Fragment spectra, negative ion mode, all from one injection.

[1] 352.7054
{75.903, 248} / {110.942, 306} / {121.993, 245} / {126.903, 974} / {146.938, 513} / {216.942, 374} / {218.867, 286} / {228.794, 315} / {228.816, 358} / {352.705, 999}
Reads as inorganic or metal-containing ion. (p = 0.65). RT = 21.2 min CE 25.

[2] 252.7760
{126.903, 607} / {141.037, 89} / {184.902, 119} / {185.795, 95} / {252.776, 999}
Reads as inorganic or metal-containing ion. (p = 0.65). RT = 21.2 min CE 25.

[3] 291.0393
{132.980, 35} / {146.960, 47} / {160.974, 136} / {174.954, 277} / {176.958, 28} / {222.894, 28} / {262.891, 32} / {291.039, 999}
Reads as inorganic or metal-containing ion. (p = 0.80). RT = 21.9 min CE 25.

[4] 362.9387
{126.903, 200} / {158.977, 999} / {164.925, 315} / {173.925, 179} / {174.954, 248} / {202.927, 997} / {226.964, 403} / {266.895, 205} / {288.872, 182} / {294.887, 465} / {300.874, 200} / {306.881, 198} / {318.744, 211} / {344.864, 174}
Reads as inorganic or metal-containing ion. (p = 0.80). RT = 22.1 min CE 25.

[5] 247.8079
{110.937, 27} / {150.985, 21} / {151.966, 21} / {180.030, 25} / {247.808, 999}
Reads as inorganic or metal-containing ion. (p = 0.65). RT = 23.1 min CE 25.

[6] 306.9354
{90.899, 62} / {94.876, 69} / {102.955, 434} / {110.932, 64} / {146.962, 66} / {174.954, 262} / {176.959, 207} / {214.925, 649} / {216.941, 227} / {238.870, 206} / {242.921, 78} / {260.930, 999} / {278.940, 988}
Reads as inorganic or metal-containing ion. (p = 0.80) The spectrum may be mixed. RT = 23.9 min CE 25.

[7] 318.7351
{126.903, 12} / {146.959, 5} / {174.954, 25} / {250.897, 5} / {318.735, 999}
Reads as inorganic or metal-containing ion. (p = 0.80). RT = 24.0 min CE 25.

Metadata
Source: Mus musculus
Mass spectrometer: Thermo Q Exactive Plus Orbitrap
Method: negative mode, reversed phase C18
Material: liver
Treatment: high-fat diet
Time: 16 weeks
Genotype: wild type
Run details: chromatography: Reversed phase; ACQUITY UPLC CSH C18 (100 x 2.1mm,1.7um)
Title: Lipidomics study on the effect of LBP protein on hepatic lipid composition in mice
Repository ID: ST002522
